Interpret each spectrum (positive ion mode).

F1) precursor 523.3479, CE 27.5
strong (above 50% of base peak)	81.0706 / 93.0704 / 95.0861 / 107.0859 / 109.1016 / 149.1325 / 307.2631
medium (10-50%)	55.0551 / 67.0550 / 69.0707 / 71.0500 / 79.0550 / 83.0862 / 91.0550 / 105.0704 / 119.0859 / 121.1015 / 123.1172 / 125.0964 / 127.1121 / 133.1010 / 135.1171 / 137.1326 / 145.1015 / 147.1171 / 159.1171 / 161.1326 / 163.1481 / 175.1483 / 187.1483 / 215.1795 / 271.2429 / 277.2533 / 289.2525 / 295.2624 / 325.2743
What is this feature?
By mass alone: 163.1481 C12H19+, 161.1326 C12H17+, 159.1171 C12H15+, 149.1325 C11H17+, 147.1171 C11H15+, 145.1015 C11H13+, 137.1326 C10H17+, 135.1171 C10H15+, 133.1010 C10H13+, 127.1121 C8H15O+, 125.0964 C8H13O+, 123.1172 C9H15+, 121.1015 C9H13+, 119.0859 C9H11+, 109.1016 C8H13+, 107.0859 C8H11+, 105.0704 C8H9+, 95.0861 C7H11+, 93.0704 C7H9+, 91.0550 C7H7+, 83.0862 C6H11+, 81.0706 C6H9+, 79.0550 C6H7+.

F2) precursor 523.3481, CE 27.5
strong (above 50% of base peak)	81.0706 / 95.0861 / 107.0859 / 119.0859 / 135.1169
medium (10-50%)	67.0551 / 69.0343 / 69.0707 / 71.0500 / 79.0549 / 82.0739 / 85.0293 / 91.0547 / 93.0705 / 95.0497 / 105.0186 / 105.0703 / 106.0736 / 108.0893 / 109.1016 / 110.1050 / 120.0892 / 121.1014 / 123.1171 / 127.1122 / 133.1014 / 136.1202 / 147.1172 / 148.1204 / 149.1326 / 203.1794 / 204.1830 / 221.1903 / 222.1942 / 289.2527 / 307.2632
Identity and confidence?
By mass alone: 149.1326 C11H17+, 147.1172 C11H15+, 135.1169 C10H15+, 133.1014 C10H13+, 127.1122 C8H15O+, 123.1171 C9H15+, 121.1014 C9H13+, 119.0859 C9H11+, 109.1016 C8H13+, 107.0859 C8H11+, 105.0703 C8H9+, 105.0186 C3H5O4+, 95.0861 C7H11+, 95.0497 C6H7O+, 93.0705 C7H9+, 91.0547 C7H7+, 81.0706 C6H9+, 79.0549 C6H7+. Possible markers: 91.0547 (benzyl or tropylium).

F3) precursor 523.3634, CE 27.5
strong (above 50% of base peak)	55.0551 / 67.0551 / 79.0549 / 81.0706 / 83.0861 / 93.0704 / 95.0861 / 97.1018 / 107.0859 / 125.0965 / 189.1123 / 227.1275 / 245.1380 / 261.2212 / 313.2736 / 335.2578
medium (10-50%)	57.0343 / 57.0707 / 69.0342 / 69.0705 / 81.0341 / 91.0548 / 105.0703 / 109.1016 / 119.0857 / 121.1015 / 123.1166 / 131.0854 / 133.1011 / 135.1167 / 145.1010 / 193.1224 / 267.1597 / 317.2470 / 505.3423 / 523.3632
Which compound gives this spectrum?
Ion formula probably C30H51O7+.
Assigned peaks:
- 523.3632 C30H51O7+ precursor
- 335.2578 C21H35O3+ loss of C9H16O4
- 313.2736 C19H37O3+
- 267.1597 C15H23O4+
- 261.2212 C18H29O+
- 245.1380 C12H21O5+
- 227.1275 C12H19O4+
- 193.1224 C12H17O2+
- 189.1123 C9H17O4+
- 145.1010 C11H13+
- 135.1167 C10H15+
- 133.1011 C10H13+
- 131.0854 C10H11+
- 125.0965 C8H13O+
- 123.1166 C9H15+
- 121.1015 C9H13+
- 119.0857 C9H11+
- 109.1016 C8H13+
- 107.0859 C8H11+
- 105.0703 C8H9+
- 97.1018 C7H13+
- 95.0861 C7H11+
- 93.0704 C7H9+
- 91.0548 C7H7+
- 83.0861 C6H11+
- 81.0706 C6H9+
- 81.0341 C5H5O+
- 79.0549 C6H7+
- 69.0705 C5H9+
- 69.0342 C4H5O+
- 67.0551 C5H7+
- 57.0707 C4H9+
- 57.0343 C3H5O+
- 55.0551 C4H7+

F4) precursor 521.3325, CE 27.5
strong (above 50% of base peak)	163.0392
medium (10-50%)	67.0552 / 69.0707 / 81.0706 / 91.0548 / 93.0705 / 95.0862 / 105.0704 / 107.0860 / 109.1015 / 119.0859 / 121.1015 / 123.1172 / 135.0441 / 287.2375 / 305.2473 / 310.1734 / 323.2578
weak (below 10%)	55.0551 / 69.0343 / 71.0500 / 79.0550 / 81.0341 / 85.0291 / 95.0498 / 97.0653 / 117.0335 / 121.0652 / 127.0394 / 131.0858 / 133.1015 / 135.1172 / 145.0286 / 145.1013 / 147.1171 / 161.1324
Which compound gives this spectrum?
Ion C26H49O10+, likely [M+H]+ of C26H48O10; structure open. Estimated probability 0.72.
Assigned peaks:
- 323.2578 C20H35O3+ loss of C6H14O7
- 163.0392 C9H7O3+
- 161.1324 C12H17+
- 147.1171 C11H15+
- 145.1013 C11H13+
- 145.0286 C9H5O2+
- 135.1172 C10H15+
- 135.0441 C8H7O2+
- 133.1015 C10H13+
- 131.0858 C10H11+
- 127.0394 C6H7O3+
- 123.1172 C9H15+
- 121.1015 C9H13+
- 121.0652 C8H9O+
- 119.0859 C9H11+
- 117.0335 C8H5O+
- 109.1015 C8H13+
- 107.0860 C8H11+
- 105.0704 C8H9+
- 97.0653 C6H9O+
- 95.0862 C7H11+
- 95.0498 C6H7O+
- 93.0705 C7H9+
- 91.0548 C7H7+
- 85.0291 C4H5O2+
- 81.0706 C6H9+
- 81.0341 C5H5O+
- 79.0550 C6H7+
- 71.0500 C4H7O+
- 69.0707 C5H9+
- 69.0343 C4H5O+
- 67.0552 C5H7+
- 55.0551 C4H7+

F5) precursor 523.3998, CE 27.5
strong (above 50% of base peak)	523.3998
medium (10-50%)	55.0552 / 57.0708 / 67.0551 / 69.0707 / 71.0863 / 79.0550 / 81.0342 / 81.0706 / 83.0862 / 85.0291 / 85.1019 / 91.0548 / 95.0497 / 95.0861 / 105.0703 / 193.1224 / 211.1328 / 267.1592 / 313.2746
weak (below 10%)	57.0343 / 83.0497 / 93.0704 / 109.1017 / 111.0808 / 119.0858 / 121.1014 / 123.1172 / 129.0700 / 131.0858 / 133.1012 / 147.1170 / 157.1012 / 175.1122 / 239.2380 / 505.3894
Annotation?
Ion formula probably C31H55O6+. Estimated probability 0.81.
Assigned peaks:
- 523.3998 C31H55O6+ precursor
- 505.3894 C31H53O5+ loss of H2O
- 313.2746 C19H37O3+
- 267.1592 C15H23O4+
- 239.2380 C16H31O+
- 211.1328 C12H19O3+
- 193.1224 C12H17O2+
- 175.1122 C12H15O+
- 157.1012 C12H13+
- 147.1170 C11H15+
- 133.1012 C10H13+
- 131.0858 C10H11+
- 129.0700 C10H9+
- 123.1172 C9H15+
- 121.1014 C9H13+
- 119.0858 C9H11+
- 111.0808 C7H11O+
- 109.1017 C8H13+
- 105.0703 C8H9+
- 95.0861 C7H11+
- 95.0497 C6H7O+
- 93.0704 C7H9+
- 91.0548 C7H7+
- 85.1019 C6H13+
- 85.0291 C4H5O2+
- 83.0862 C6H11+
- 83.0497 C5H7O+
- 81.0706 C6H9+
- 81.0342 C5H5O+
- 79.0550 C6H7+
- 71.0863 C5H11+
- 69.0707 C5H9+
- 67.0551 C5H7+
- 57.0708 C4H9+
- 57.0343 C3H5O+
- 55.0552 C4H7+

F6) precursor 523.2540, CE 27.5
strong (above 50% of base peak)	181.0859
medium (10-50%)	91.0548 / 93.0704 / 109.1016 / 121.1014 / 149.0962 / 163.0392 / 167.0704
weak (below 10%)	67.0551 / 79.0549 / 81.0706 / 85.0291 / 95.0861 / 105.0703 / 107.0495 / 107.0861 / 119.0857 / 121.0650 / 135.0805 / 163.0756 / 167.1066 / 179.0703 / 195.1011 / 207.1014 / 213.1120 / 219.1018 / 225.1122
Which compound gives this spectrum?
Ion formula probably C27H39O10+. Estimated probability 0.78.
Assigned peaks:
- 225.1122 C12H17O4+
- 219.1018 C13H15O3+
- 213.1120 C11H17O4+
- 207.1014 C12H15O3+
- 195.1011 C11H15O3+
- 181.0859 C10H13O3+
- 179.0703 C10H11O3+
- 167.1066 C10H15O2+
- 167.0704 C9H11O3+
- 163.0756 C10H11O2+
- 163.0392 C9H7O3+
- 149.0962 C10H13O+
- 135.0805 C9H11O+
- 121.1014 C9H13+
- 121.0650 C8H9O+
- 119.0857 C9H11+
- 109.1016 C8H13+
- 107.0861 C8H11+
- 107.0495 C7H7O+
- 105.0703 C8H9+
- 95.0861 C7H11+
- 93.0704 C7H9+
- 91.0548 C7H7+
- 85.0291 C4H5O2+
- 81.0706 C6H9+
- 79.0549 C6H7+
- 67.0551 C5H7+

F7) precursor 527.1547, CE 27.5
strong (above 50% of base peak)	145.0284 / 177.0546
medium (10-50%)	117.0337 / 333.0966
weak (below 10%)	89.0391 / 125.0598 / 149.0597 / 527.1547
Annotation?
Tentatively COc1ccc(C=CC(=O)OC2CC(O)(C(=O)O)CC(O)C2OC(=O)C=Cc2ccc(O)c(OC)c2)cc1O or a related isomer (C27H28O12, [M+H-H2O]+). Estimated probability 0.51.
Assigned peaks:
- 527.1547 C27H27O11+ precursor
- 333.0966 C17H17O7+ loss of C10H10O4
- 177.0546 C10H9O3+
- 149.0597 C9H9O2+
- 145.0284 C9H5O2+
- 125.0598 C7H9O2+
- 117.0337 C8H5O+
- 89.0391 C7H5+
Ranked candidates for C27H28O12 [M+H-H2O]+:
- COc1ccc(C=CC(=O)OC2CC(O)(C(=O)O)CC(O)C2OC(=O)C=Cc2ccc(O)c(OC)c2)cc1O 12%
- 4,5-Diferuloylquinic acid, COc1cc(C=CC(=O)OC2CC(O)(C(=O)O)CC(O)C2OC(=O)C=Cc2ccc(O)c(OC)c2)ccc1O 8%
- not listed 80%

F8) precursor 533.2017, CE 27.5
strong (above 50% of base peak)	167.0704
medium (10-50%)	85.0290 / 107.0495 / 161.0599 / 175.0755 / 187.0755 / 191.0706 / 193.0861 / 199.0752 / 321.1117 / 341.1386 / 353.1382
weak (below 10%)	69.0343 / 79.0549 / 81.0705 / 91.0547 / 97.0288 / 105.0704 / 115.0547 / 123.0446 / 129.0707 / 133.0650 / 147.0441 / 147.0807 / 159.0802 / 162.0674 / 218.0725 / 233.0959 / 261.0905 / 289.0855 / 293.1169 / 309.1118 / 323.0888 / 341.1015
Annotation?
Tentatively COc1cc(C2Oc3c(OC)cc(C=CCO)cc3C2COC2OC(CO)C(O)C(O)C2O)cc(OC)c1O or a related isomer (C27H34O12, [M+H-H2O]+). Class: 2-arylbenzofuran flavonoids. Estimated probability 0.51.
Assigned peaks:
- 353.1382 C21H21O5+ loss of C6H12O6
- 341.1386 C20H21O5+ loss of C7H12O6
- 341.1015 C19H17O6+ loss of C8H16O5
- 321.1117 C20H17O4+
- 309.1118 C19H17O4+
- 293.1169 C19H17O3+
- 289.0855 C19H13O3+
- 233.0959 C17H13O+
- 199.0752 C13H11O2+
- 193.0861 C11H13O3+
- 191.0706 C11H11O3+
- 187.0755 C12H11O2+
- 175.0755 C11H11O2+
- 167.0704 C9H11O3+
- 161.0599 C10H9O2+
- 159.0802 C11H11O+
- 147.0807 C10H11O+
- 147.0441 C9H7O2+
- 133.0650 C9H9O+
- 129.0707 C10H9+
- 123.0446 C7H7O2+
- 115.0547 C9H7+
- 107.0495 C7H7O+
- 105.0704 C8H9+
- 97.0288 C5H5O2+
- 91.0547 C7H7+
- 85.0290 C4H5O2+
- 81.0705 C6H9+
- 79.0549 C6H7+
- 69.0343 C4H5O+

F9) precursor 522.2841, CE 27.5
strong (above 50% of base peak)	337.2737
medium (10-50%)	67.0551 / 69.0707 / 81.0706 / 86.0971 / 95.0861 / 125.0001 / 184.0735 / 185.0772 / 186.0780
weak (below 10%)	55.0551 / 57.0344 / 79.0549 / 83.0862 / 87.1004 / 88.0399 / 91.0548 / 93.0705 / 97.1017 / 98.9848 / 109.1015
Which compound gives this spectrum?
A weak lead: LPS 18:2, C24H44NO9P, [M+H]+. Estimated probability 0.53.
Assigned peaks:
- 337.2737 C21H37O3+ loss of C3H8NO6P
- 184.0735 C5H15NO4P+
- 125.0001 C2H6O4P+
- 109.1015 C8H13+
- 98.9848 H4O4P+
- 97.1017 C7H13+
- 95.0861 C7H11+
- 93.0705 C7H9+
- 91.0548 C7H7+
- 88.0399 C3H6NO2+
- 86.0971 C5H12N+
- 83.0862 C6H11+
- 81.0706 C6H9+
- 79.0549 C6H7+
- 69.0707 C5H9+
- 67.0551 C5H7+
- 57.0344 C3H5O+
- 55.0551 C4H7+

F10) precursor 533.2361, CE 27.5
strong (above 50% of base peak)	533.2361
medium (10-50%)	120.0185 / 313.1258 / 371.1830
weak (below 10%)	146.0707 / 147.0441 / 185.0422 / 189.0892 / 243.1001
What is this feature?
Ion formula probably C26H38NaO10+. Estimated probability 0.51.
Assigned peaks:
- 533.2361 C26H38NaO10+ precursor
- 371.1830 C20H28NaO5+ loss of C6H10O5
- 313.1258 C13H22NaO7+
- 243.1001 C13H16NaO3+
- 189.0892 C10H14NaO2+
- 185.0422 C6H10NaO5+
- 147.0441 C9H7O2+

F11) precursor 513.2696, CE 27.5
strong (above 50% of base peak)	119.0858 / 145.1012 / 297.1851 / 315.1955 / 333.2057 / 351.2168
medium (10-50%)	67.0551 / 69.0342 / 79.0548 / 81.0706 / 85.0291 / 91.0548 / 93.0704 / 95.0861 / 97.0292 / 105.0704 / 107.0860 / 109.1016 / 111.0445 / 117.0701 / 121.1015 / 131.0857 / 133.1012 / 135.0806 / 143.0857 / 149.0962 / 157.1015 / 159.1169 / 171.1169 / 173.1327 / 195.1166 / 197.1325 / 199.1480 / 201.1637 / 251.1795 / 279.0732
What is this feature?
Ion C26H41O10+, likely [M+H]+ of C26H40O10; structure open. Estimated probability 0.85.
Assigned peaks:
- 351.2168 C20H31O5+ loss of C6H10O5
- 333.2057 C20H29O4+ loss of C6H12O6
- 315.1955 C20H27O3+ loss of C6H14O7
- 251.1795 C19H23+
- 201.1637 C15H21+
- 199.1480 C15H19+
- 197.1325 C15H17+
- 195.1166 C15H15+
- 173.1327 C13H17+
- 171.1169 C13H15+
- 159.1169 C12H15+
- 157.1015 C12H13+
- 149.0962 C10H13O+
- 145.1012 C11H13+
- 143.0857 C11H11+
- 135.0806 C9H11O+
- 133.1012 C10H13+
- 131.0857 C10H11+
- 121.1015 C9H13+
- 119.0858 C9H11+
- 117.0701 C9H9+
- 111.0445 C6H7O2+
- 109.1016 C8H13+
- 107.0860 C8H11+
- 105.0704 C8H9+
- 97.0292 C5H5O2+
- 95.0861 C7H11+
- 93.0704 C7H9+
- 91.0548 C7H7+
- 85.0291 C4H5O2+
- 81.0706 C6H9+
- 79.0548 C6H7+
- 69.0342 C4H5O+
- 67.0551 C5H7+

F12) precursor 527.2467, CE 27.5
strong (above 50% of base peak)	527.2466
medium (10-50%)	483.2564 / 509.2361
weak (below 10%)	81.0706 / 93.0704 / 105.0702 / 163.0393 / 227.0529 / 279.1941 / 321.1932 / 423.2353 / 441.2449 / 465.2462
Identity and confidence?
Ion C24H40NaO11+, likely [M+Na]+ of C24H40O11; structure open. Estimated probability 0.72.
Assigned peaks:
- 527.2466 C24H40NaO11+ precursor
- 509.2361 C24H38NaO10+ loss of H2O
- 483.2564 C23H40NaO9+ loss of CO2
- 465.2462 C23H38NaO8+ loss of CH2O3
- 423.2353 C21H36NaO7+ loss of C3H4O4
- 279.1941 C15H28NaO3+
- 227.0529 C8H12NaO6+
- 163.0393 C9H7O3+
- 105.0702 C8H9+
- 93.0704 C7H9+
- 81.0706 C6H9+

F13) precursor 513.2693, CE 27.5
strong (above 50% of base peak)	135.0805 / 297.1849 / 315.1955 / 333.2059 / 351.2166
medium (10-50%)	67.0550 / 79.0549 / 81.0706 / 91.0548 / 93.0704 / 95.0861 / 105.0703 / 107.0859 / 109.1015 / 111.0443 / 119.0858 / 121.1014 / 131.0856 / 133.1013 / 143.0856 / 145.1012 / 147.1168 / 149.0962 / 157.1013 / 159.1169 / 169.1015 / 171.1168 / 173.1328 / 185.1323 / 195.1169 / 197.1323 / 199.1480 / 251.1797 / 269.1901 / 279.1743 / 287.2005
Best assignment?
Ion C26H41O10+, likely [M+H]+ of C26H40O10; structure open. Estimated probability 0.85.
Assigned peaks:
- 351.2166 C20H31O5+ loss of C6H10O5
- 333.2059 C20H29O4+ loss of C6H12O6
- 315.1955 C20H27O3+ loss of C6H14O7
- 287.2005 C19H27O2+
- 279.1743 C20H23O+
- 269.1901 C19H25O+
- 251.1797 C19H23+
- 199.1480 C15H19+
- 197.1323 C15H17+
- 195.1169 C15H15+
- 185.1323 C14H17+
- 173.1328 C13H17+
- 171.1168 C13H15+
- 169.1015 C13H13+
- 159.1169 C12H15+
- 157.1013 C12H13+
- 149.0962 C10H13O+
- 147.1168 C11H15+
- 145.1012 C11H13+
- 143.0856 C11H11+
- 135.0805 C9H11O+
- 133.1013 C10H13+
- 131.0856 C10H11+
- 121.1014 C9H13+
- 119.0858 C9H11+
- 111.0443 C6H7O2+
- 109.1015 C8H13+
- 107.0859 C8H11+
- 105.0703 C8H9+
- 95.0861 C7H11+
- 93.0704 C7H9+
- 91.0548 C7H7+
- 81.0706 C6H9+
- 79.0549 C6H7+
- 67.0550 C5H7+

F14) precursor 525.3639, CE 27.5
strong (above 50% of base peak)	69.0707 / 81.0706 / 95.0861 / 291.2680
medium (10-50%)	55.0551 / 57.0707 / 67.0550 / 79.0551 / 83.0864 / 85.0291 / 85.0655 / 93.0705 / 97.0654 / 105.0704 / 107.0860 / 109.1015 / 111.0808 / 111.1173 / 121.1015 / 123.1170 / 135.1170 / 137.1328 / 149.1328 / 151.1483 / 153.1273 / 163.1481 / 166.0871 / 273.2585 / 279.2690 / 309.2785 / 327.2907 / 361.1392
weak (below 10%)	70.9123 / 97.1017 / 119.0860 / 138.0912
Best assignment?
By mass alone: 166.0871 C9H12NO2+, 163.1481 C12H19+, 153.1273 C10H17O+, 151.1483 C11H19+, 149.1328 C11H17+, 137.1328 C10H17+, 135.1170 C10H15+, 123.1170 C9H15+, 121.1015 C9H13+, 119.0860 C9H11+, 111.1173 C8H15+, 111.0808 C7H11O+, 109.1015 C8H13+, 107.0860 C8H11+, 105.0704 C8H9+, 97.1017 C7H13+, 97.0654 C6H9O+, 95.0861 C7H11+, 93.0705 C7H9+, 85.0655 C5H9O+, 85.0291 C4H5O2+, 81.0706 C6H9+.

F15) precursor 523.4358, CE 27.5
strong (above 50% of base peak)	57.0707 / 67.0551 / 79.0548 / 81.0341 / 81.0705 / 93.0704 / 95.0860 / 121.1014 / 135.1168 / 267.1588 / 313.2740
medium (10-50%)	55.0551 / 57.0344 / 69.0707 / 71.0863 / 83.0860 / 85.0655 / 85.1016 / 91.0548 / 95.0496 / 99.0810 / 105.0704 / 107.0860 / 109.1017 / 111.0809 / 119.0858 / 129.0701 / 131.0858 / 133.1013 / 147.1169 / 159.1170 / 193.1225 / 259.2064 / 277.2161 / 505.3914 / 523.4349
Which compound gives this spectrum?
By mass alone: 159.1170 C12H15+, 147.1169 C11H15+, 135.1168 C10H15+, 133.1013 C10H13+, 131.0858 C10H11+, 129.0701 C10H9+, 121.1014 C9H13+, 119.0858 C9H11+, 111.0809 C7H11O+, 109.1017 C8H13+, 107.0860 C8H11+, 105.0704 C8H9+, 99.0810 C6H11O+, 95.0860 C7H11+, 95.0496 C6H7O+, 93.0704 C7H9+, 91.0548 C7H7+, 85.1016 C6H13+, 85.0655 C5H9O+, 83.0860 C6H11+, 81.0705 C6H9+, 81.0341 C5H5O+, 79.0548 C6H7+. Possible markers: 91.0548 (benzyl or tropylium).

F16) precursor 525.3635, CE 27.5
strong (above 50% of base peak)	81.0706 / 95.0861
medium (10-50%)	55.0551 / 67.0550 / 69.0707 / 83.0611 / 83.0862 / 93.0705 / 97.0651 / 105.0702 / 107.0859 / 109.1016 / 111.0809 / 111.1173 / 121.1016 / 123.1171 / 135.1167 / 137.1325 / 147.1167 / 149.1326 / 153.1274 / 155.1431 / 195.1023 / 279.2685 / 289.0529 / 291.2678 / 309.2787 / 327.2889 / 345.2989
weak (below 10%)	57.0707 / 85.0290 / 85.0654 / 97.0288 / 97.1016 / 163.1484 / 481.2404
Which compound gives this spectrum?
By mass alone: 163.1484 C12H19+, 155.1431 C10H19O+, 153.1274 C10H17O+, 149.1326 C11H17+, 147.1167 C11H15+, 137.1325 C10H17+, 135.1167 C10H15+, 123.1171 C9H15+, 121.1016 C9H13+, 111.1173 C8H15+, 111.0809 C7H11O+, 109.1016 C8H13+, 107.0859 C8H11+, 105.0702 C8H9+, 97.1016 C7H13+, 97.0651 C6H9O+, 97.0288 C5H5O2+, 95.0861 C7H11+, 93.0705 C7H9+, 85.0654 C5H9O+, 85.0290 C4H5O2+, 83.0862 C6H11+, 83.0611 C4H7N2+, 81.0706 C6H9+, 67.0550 C5H7+.

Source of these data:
Study organism: Solidago canadensis
Acquired on: Q Exactive
Study: Reference metabolome of Solidago canadensis, several tissues, redundant spectra removed
